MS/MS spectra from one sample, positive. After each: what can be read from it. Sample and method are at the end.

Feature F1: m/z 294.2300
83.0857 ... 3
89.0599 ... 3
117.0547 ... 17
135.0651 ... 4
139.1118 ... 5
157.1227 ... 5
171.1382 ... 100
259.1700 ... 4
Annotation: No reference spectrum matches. Formula: undetermined. It comes off at 8.7 min.

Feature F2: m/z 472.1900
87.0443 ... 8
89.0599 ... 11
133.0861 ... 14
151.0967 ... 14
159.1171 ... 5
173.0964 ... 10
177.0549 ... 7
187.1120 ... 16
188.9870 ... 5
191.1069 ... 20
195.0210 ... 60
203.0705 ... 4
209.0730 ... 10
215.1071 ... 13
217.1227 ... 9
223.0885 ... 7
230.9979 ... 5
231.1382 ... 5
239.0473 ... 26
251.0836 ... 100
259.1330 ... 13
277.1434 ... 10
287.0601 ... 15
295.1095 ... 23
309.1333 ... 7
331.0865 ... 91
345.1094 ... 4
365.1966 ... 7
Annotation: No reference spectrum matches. Formula: undetermined. Fragments with one fitting formula: 159.1171 C12H15+, 151.0967 C6H15O4+, 133.0861 C6H13O3+, 89.0599 C4H9O2+, 87.0443 C4H7O2+. It comes off at 8.6 min.

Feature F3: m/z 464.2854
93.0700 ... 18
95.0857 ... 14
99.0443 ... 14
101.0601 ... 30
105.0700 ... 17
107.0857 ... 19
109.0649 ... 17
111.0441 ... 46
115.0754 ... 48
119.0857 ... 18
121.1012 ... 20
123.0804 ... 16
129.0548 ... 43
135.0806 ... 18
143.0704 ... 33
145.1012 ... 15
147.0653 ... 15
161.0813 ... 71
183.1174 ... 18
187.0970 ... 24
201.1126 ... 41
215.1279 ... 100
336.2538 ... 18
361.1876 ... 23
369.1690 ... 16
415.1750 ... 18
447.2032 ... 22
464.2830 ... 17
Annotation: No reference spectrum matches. Formula candidates: C22H42NO9+ (score 0.68, explains 92%); C26H42NO4S+ (score 0.10, explains 92%). Top candidate: [M+NH4]+ of C22H38O9. Under C22H42NO9+: fragment formulas: 361.1876 C17H29O8+, 336.2538 C20H34NO3+, 215.1279 C11H19O4+, 201.1126 C10H17O4+, 187.0970 C9H15O4+, 183.1174 C14H15+, 161.0813 C7H13O4+, 147.0653 C6H11O4+, 145.1012 C11H13+, 143.0704 C7H11O3+, 135.0806 C9H11O+, 129.0548 C6H9O3+, 123.0804 C8H11O+, 121.1012 C9H13+, 119.0857 C9H11+, 115.0754 C6H11O2+, 111.0441 C6H7O2+, 109.0649 C7H9O+, 107.0857 C8H11+, 105.0700 C8H9+, 101.0601 C5H9O2+, 99.0443 C5H7O2+, 95.0857 C7H11+, 93.0700 C7H9+. It comes off at 8.8 min.

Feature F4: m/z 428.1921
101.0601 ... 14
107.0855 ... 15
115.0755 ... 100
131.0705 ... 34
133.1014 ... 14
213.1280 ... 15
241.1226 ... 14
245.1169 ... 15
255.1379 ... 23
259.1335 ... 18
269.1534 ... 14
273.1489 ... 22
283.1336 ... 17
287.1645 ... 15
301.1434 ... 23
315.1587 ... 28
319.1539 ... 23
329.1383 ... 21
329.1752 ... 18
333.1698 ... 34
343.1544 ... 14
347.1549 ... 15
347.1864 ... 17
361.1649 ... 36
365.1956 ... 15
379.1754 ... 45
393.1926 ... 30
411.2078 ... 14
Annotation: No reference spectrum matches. Formula candidates: C20H30NO9+ (score 0.82, explains 90%). Top candidate: [M+NH4]+ of C20H26O9. Under C20H30NO9+: peaks explained: 333.1698 C19H25O5+, 329.1383 C19H21O5+, 319.1539 C18H23O5+, 315.1587 C19H23O4+, 301.1434 C18H21O4+, 287.1645 C18H23O3+, 283.1336 C18H19O3+, 273.1489 C17H21O3+, 269.1534 C18H21O2+, 259.1335 C16H19O3+, 255.1379 C17H19O2+, 245.1169 C15H17O3+, 213.1280 C15H17O+, 133.1014 C10H13+, 131.0705 C6H11O3+, 115.0755 C6H11O2+, 107.0855 C8H11+, 101.0601 C5H9O2+. It comes off at 8.3 min.

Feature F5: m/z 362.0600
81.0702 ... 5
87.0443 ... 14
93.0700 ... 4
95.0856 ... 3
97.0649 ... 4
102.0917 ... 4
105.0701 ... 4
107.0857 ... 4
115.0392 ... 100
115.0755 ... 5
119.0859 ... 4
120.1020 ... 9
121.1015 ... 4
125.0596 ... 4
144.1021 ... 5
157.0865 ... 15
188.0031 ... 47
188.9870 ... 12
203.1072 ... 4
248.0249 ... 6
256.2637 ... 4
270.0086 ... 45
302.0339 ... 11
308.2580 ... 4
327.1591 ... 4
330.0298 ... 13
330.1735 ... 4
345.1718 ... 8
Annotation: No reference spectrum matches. Formula: undetermined. Fragments with one fitting formula: 157.0865 C8H13O3+, 144.1021 C7H14NO2+, 120.1020 C5H14NO2+, 115.0755 C6H11O2+, 115.0392 C5H7O3+, 87.0443 C4H7O2+, 81.0702 C6H9+. It comes off at 8.8 min.

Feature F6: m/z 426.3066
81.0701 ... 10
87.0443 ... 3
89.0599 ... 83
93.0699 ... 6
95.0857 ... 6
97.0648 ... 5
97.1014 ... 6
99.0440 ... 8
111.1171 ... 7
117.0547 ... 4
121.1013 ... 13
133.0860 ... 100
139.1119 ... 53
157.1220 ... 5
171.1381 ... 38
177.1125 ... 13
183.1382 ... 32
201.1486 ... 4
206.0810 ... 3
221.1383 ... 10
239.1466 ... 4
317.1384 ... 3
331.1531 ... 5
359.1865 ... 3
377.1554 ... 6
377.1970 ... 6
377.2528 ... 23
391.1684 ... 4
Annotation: Likely formula C20H40O8 ([M+NH4]+, ion C20H44NO8+). Estimated probability 0.86. It comes off at 8.6 min.
Peak assignments: 81.0701 = C6H9+; 89.0599 = C4H9O2+; 93.0699 = C7H9+; 95.0857 = C7H11+; 97.0648 = C6H9O+; 97.1014 = C7H13+; 99.0440 = C5H7O2+; 111.1171 = C8H15+; 121.1013 = C9H13+; 133.0860 = C6H13O3+; 139.1119 = C9H15O+; 157.1220 = C9H17O2+; 171.1381 = C10H19O2+; 177.1125 = C8H17O4+; 183.1382 = C11H19O2+; 201.1486 = C11H21O3+; 221.1383 = C10H21O5+; 377.2528 = C19H37O7+ loss of CH7NO

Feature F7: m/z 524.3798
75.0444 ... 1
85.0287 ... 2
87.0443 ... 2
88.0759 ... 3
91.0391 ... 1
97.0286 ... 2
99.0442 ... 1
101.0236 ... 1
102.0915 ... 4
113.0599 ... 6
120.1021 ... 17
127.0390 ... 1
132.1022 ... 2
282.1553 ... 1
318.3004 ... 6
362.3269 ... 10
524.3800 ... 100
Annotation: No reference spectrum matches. Formula candidates: C26H54NO9+ (score 0.86, explains 100%). Under C26H54NO9+: main product ions: 362.3269 C20H44NO4+, 318.3004 C18H40NO3+, 282.1553 C11H24NO7+, 127.0390 C6H7O3+, 113.0599 C6H9O2+, 99.0442 C5H7O2+, 97.0286 C5H5O2+, 91.0391 C3H7O3+, 87.0443 C4H7O2+, 85.0287 C4H5O2+, 75.0444 C3H7O2+. Mass differences fit C6H10O5 to 362.3269. It comes off at 8.6 min.

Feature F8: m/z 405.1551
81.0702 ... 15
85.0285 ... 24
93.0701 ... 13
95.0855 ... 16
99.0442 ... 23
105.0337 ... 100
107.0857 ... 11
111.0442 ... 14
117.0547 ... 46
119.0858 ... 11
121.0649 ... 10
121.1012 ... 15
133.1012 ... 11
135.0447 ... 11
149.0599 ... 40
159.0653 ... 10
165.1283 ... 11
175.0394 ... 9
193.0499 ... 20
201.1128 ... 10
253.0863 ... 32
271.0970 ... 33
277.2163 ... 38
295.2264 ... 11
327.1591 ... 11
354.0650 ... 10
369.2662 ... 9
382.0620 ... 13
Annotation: Ion formula probably C21H25O8+. Estimated probability 0.80. It comes off at 8.4 min.
Peak assignments: 81.0702 = C6H9+; 85.0285 = C4H5O2+; 93.0701 = C7H9+; 95.0855 = C7H11+; 99.0442 = C5H7O2+; 105.0337 = C7H5O+; 107.0857 = C8H11+; 111.0442 = C6H7O2+; 117.0547 = C5H9O3+; 119.0858 = C9H11+; 121.0649 = C8H9O+; 121.1012 = C9H13+; 133.1012 = C10H13+; 135.0447 = C8H7O2+; 149.0599 = C9H9O2+; 159.0653 = C7H11O4+; 165.1283 = C11H17O+; 175.0394 = C10H7O3+; 193.0499 = C10H9O4+; 201.1128 = C10H17O4+; 253.0863 = C16H13O3+ loss of C5H12O5; 271.0970 = C16H15O4+ loss of C5H10O4; 327.1591 = C20H23O4+ loss of CH2O4

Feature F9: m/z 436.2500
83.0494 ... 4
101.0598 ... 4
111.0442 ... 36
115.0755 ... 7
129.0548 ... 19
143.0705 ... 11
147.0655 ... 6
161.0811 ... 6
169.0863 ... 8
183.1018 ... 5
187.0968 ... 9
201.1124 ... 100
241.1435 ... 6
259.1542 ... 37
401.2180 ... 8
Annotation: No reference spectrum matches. Formula: undetermined. Fragments with one fitting formula: 161.0811 C7H13O4+, 147.0655 C6H11O4+, 143.0705 C7H11O3+, 129.0548 C6H9O3+, 115.0755 C6H11O2+, 111.0442 C6H7O2+. It comes off at 8.5 min.

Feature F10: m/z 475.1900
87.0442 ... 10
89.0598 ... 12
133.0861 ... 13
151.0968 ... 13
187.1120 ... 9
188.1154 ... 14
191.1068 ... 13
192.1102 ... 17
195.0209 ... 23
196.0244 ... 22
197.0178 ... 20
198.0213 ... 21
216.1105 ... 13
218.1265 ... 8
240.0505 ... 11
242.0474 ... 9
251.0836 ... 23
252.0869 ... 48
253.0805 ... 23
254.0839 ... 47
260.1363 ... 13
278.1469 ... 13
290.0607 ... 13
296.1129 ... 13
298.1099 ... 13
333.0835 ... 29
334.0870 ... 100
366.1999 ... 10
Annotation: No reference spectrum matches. Formula: undetermined. Fragments with one fitting formula: 151.0968 C6H15O4+, 133.0861 C6H13O3+, 89.0598 C4H9O2+, 87.0442 C4H7O2+. It comes off at 8.6 min.

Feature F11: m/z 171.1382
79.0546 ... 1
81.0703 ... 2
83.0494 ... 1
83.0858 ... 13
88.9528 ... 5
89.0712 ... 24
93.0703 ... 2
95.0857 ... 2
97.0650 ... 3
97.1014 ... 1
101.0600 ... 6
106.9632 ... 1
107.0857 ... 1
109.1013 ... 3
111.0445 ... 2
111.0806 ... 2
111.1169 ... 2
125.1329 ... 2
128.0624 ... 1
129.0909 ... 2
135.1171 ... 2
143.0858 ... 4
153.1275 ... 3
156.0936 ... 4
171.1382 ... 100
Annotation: Likely formula C10H18O2 ([M+H]+, ion C10H19O2+). It comes off at 8.7 min.

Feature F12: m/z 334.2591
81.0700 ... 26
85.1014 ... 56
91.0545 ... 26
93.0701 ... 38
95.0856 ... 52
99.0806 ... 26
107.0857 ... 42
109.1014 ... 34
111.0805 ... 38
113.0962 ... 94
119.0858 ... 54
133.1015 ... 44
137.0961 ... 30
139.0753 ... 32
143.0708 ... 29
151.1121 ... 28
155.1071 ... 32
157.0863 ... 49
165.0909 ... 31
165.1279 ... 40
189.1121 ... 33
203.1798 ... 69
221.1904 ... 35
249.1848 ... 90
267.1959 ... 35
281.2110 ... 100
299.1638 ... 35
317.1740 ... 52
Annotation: Likely formula C17H32O5 ([M+NH4]+, ion C17H36NO5+). Estimated probability 0.89. It comes off at 8.4 min.
Peak assignments: 81.0700 = C6H9+; 85.1014 = C6H13+; 91.0545 = C7H7+; 93.0701 = C7H9+; 95.0856 = C7H11+; 99.0806 = C6H11O+; 107.0857 = C8H11+; 109.1014 = C8H13+; 111.0805 = C7H11O+; 113.0962 = C7H13O+; 119.0858 = C9H11+; 133.1015 = C10H13+; 137.0961 = C9H13O+ loss of C8H23NO4; 139.0753 = C8H11O2+ loss of C9H25NO3; 143.0708 = C7H11O3+ loss of C10H25NO2; 151.1121 = C10H15O+ loss of C7H21NO4; 155.1071 = C9H15O2+ loss of C8H21NO3; 157.0863 = C8H13O3+ loss of C9H23NO2; 165.0909 = C10H13O2+ loss of C7H23NO3; 165.1279 = C11H17O+ loss of C6H19NO4; 189.1121 = C9H17O4+ loss of C8H19NO; 203.1798 = C15H23+ loss of C2H13NO5; 221.1904 = C15H25O+ loss of C2H11NO4; 249.1848 = C16H25O2+ loss of CH11NO3; 267.1959 = C16H27O3+ loss of CH9NO2; 281.2110 = C17H29O3+ loss of 2 H2O + NH3

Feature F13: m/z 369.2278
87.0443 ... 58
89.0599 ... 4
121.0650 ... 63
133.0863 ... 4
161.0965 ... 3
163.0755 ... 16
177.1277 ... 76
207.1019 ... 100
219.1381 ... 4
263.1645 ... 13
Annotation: Likely Cc1cc(CCC(=O)OCCOCCOCCO)cc(C(C)(C)C)c1O (C20H32O6, [M+H]+). Estimated probability 0.72. It comes off at 8.8 min.
Ranked candidates for C20H32O6 [M+H]+: 0.72 Cc1cc(CCC(=O)OCCOCCOCCO)cc(C(C)(C)C)c1O; 0.28 none of these
Peak assignments: 87.0443 = C4H7O2+; 121.0650 = C8H9O+; 163.0755 = C10H11O2+; 177.1277 = C12H17O+ (piece *Cc1cc(C)c(O)c(C(C)(C)C)c1); 207.1019 = C12H15O3+ loss of C8H18O3; 219.1381 = C14H19O2+ (piece *C(=O)CCc1cc(C)c(O)c(C(C)(C)C)c1); 263.1645 = C16H23O3+ (piece *CCOC(=O)CCc1cc(C)c(O)c(C(C)(C)C)c1)

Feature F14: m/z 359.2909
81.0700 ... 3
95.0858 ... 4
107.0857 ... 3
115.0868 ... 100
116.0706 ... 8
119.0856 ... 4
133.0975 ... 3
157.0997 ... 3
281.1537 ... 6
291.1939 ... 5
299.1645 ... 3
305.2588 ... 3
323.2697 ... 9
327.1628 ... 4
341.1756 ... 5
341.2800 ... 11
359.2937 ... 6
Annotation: [M+H]+ of C19H38N2O4; a weak lead is 3-hydroxytetradecanoyl ornithine, CCCCCCCCCCCC(O)CC(=O)NC(CCCN)C(=O)O or something close to it. Class: Carboxylic acids and derivatives. Estimated probability 0.68. It comes off at 8.4 min.
Ranked candidates for C19H38N2O4 [M+H]+: 0.68 3-hydroxytetradecanoyl ornithine, CCCCCCCCCCCC(O)CC(=O)NC(CCCN)C(=O)O; 0.32 none of these
Peak assignments: 115.0868 = C5H11N2O+; 116.0706 = C5H10NO2+; 323.2697 = C19H35N2O2+ loss of 2 H2O; 341.2800 = C19H37N2O3+ loss of H2O; 359.2937 = precursor

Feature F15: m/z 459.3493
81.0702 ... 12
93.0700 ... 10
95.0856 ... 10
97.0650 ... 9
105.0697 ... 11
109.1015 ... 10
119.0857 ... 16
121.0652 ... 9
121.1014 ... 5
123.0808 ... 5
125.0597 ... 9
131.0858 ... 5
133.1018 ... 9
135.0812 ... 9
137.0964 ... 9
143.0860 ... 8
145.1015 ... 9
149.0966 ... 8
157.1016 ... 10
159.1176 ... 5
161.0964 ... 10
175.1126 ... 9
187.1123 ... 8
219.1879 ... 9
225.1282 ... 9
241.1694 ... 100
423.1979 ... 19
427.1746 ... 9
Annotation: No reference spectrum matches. Formula: undetermined. Fragments with one fitting formula: 159.1176 C12H15+, 157.1016 C12H13+, 149.0966 C10H13O+, 145.1015 C11H13+, 143.0860 C11H11+, 137.0964 C9H13O+, 135.0812 C9H11O+, 133.1018 C10H13+, 131.0858 C10H11+, 125.0597 C7H9O2+, 123.0808 C8H11O+, 121.1014 C9H13+, 121.0652 C8H9O+, 119.0857 C9H11+, 109.1015 C8H13+, 105.0697 C8H9+, 97.0650 C6H9O+, 95.0856 C7H11+, 93.0700 C7H9+, 81.0702 C6H9+. It comes off at 8.5 min.

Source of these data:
Source given for the study: environmental samples
Mass spectrometer: Q Exactive
This injection: setting: coral reef, Moorea; material: reef seawater dissolved organic matter (PPL extract); extract: solid-phase extraction (PPL)
Title: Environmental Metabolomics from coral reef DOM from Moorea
